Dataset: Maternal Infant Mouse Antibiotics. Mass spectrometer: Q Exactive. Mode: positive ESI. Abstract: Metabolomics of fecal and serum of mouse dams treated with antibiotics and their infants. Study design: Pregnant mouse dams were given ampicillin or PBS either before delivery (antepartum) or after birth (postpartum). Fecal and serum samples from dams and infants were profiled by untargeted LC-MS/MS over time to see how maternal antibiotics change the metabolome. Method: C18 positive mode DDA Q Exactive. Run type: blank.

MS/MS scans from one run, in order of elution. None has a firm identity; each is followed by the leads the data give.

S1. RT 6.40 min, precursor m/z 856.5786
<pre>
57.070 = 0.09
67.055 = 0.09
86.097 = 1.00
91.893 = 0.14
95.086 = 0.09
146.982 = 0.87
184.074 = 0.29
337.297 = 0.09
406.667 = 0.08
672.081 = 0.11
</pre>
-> Likely the lipid PC 42:10 (C50H80NO8P, [M+H]+). What was isolated is the M+2 isotope of that ion. (p = 0.76)

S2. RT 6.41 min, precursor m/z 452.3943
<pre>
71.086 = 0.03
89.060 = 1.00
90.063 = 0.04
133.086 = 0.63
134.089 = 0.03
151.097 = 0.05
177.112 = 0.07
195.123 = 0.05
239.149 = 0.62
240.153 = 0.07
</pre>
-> [M+NH4]+ of C24H50O6; probably CCCCCCCCCCCCCCOCCOCCOCCOCCOCCO or a near isomer. (p = 0.75).
Chance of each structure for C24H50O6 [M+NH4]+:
75% CCCCCCCCCCCCCCOCCOCCOCCOCCOCCO
25% something else

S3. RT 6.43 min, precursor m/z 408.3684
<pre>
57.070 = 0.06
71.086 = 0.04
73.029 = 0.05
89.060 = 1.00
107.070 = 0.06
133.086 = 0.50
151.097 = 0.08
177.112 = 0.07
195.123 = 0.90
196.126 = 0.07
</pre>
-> [M+NH4]+ of C22H46O5; a weak lead is 2-[2-[2-(2-tetradecoxyethoxy)ethoxy]ethoxy]ethanol, CCCCCCCCCCCCCCOCCOCCOCCOCCO or something close to it. (p = 0.64).
Chance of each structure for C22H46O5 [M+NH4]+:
64% 2-[2-[2-(2-tetradecoxyethoxy)ethoxy]ethoxy]ethanol, CCCCCCCCCCCCCCOCCOCCOCCOCCO
36% something else

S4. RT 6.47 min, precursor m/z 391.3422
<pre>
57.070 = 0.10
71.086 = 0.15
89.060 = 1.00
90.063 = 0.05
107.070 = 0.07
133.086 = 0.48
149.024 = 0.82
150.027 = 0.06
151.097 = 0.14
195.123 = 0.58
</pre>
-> [M+H]+ of C22H46O5; a weak lead is 2-[2-[2-(2-tetradecoxyethoxy)ethoxy]ethoxy]ethanol, CCCCCCCCCCCCCCOCCOCCOCCOCCO or something close to it. Likely class: Organooxygen compounds. (p = 0.65).
Chance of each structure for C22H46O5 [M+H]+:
65% 2-[2-[2-(2-tetradecoxyethoxy)ethoxy]ethoxy]ethanol, CCCCCCCCCCCCCCOCCOCCOCCOCCO
35% something else

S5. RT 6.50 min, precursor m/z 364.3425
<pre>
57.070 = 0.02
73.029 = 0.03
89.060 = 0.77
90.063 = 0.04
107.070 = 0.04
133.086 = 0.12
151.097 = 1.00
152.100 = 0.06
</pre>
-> [M+NH4]+ of C20H42O4; a weak lead is 2-[2-(2-tetradecoxyethoxy)ethoxy]ethanol, CCCCCCCCCCCCCCOCCOCCOCCO or something close to it. (p = 0.59).
Chance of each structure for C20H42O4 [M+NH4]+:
59% 2-[2-(2-tetradecoxyethoxy)ethoxy]ethanol, CCCCCCCCCCCCCCOCCOCCOCCO
41% something else

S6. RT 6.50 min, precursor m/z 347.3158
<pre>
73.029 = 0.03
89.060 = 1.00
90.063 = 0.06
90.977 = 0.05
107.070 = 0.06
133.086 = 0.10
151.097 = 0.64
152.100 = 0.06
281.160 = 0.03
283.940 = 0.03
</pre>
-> [M+H]+ of C20H42O4; probably 2-[2-(2-tetradecoxyethoxy)ethoxy]ethanol, CCCCCCCCCCCCCCOCCOCCOCCO or a near isomer. (p = 0.74).
Chance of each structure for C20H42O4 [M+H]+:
74% 2-[2-(2-tetradecoxyethoxy)ethoxy]ethanol, CCCCCCCCCCCCCCOCCOCCOCCO
26% something else

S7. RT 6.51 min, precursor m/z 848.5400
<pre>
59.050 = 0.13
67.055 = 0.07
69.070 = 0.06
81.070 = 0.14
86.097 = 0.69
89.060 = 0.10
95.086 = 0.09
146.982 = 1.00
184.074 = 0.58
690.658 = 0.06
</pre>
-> Best ion formula, uncertain: C45H80NNaO10P+. Another ion of the same compound would help confirm this. (p = 0.52)

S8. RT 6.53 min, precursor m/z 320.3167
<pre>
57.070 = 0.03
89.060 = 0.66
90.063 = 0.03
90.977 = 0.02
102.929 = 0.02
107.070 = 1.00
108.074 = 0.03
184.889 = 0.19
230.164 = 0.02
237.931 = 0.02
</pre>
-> [M+NH4]+ of C18H38O3; a weak lead is 2-(2-tetradecoxyethoxy)ethanol, CCCCCCCCCCCCCCOCCOCCO or something close to it. (p = 0.51).
Chance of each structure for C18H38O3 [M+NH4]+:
51% 2-(2-tetradecoxyethoxy)ethanol, CCCCCCCCCCCCCCOCCOCCO
49% something else

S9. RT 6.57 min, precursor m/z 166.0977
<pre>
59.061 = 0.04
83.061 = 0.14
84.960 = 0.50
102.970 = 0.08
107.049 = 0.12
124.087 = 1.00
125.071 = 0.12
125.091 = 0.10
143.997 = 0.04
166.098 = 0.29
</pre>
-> Precursor loses C2H2O to 124.087. Ion C8H12N3O+, likely [M+H]+ of C8H11N3O; structure open. (p = 0.86).
Chance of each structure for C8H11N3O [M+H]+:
8% N-(2,4-diaminophenyl)acetamide, CC(=O)Nc1ccc(N)cc1N
5% CC(=O)Nc1cnc(C)nc1C (in silico)
3% N-(2,5-dimethylpyrimidin-4-yl)acetamide, CC(=O)Nc1nc(C)ncc1C (in silico)
84% something else

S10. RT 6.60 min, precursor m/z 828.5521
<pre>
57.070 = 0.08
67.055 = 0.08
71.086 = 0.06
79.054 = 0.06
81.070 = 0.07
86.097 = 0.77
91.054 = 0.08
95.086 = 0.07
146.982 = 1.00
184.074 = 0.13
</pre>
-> Likely the lipid PC 38:6 (C46H80NO8P, [M+Na]+). (p = 0.83)

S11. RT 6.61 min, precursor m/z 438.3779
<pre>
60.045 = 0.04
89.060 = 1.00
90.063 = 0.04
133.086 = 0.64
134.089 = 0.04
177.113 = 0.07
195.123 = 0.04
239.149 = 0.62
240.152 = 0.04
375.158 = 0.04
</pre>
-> Ion C23H52NO6+, likely [M+NH4]+ of C23H48O6; structure open. (p = 0.89).
Chance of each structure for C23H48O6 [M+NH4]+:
13% 2-[2-[2-[2-(2-tridecoxyethoxy)ethoxy]ethoxy]ethoxy]ethanol, CCCCCCCCCCCCCOCCOCCOCCOCCOCCO
8% CCCCCCCCCCCC(C)OCCOCCOCCOCCOCCO (in silico)
3% CCCCCCCC(CCCCC)OCCOCCOCCOCCOCCO
76% something else

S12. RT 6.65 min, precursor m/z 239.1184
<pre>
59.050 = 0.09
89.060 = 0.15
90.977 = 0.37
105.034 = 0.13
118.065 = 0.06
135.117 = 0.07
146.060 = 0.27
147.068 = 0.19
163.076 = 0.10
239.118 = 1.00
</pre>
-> Best ion formula, uncertain: C15H15N2O+. This spectrum alone may not be enough to confirm it. (p = 0.84)

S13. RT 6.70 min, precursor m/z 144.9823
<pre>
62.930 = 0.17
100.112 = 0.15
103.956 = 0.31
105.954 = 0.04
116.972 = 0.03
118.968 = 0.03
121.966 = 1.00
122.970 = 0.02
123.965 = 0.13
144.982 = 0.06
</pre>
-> Reads as inorganic or metal-containing ion. (p = 0.80)

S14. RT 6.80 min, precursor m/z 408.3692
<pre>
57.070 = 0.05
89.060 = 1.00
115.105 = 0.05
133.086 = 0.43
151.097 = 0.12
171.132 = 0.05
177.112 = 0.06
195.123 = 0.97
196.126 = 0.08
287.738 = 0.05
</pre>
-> [M+NH4]+ of C22H46O5; a weak lead is 2-[2-[2-(2-tetradecoxyethoxy)ethoxy]ethoxy]ethanol, CCCCCCCCCCCCCCOCCOCCOCCOCCO or something close to it. Likely class: Organooxygen compounds. (p = 0.63).
Chance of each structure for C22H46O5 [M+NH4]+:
63% 2-[2-[2-(2-tetradecoxyethoxy)ethoxy]ethoxy]ethanol, CCCCCCCCCCCCCCOCCOCCOCCOCCO
37% something else

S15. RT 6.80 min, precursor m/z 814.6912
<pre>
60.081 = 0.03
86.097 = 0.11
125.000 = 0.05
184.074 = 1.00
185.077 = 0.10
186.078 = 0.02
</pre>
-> [M+H]+ of SM 42:2;O2, C47H93N2O6P. What was isolated is the M+1 isotope of that ion. (p = 0.93)
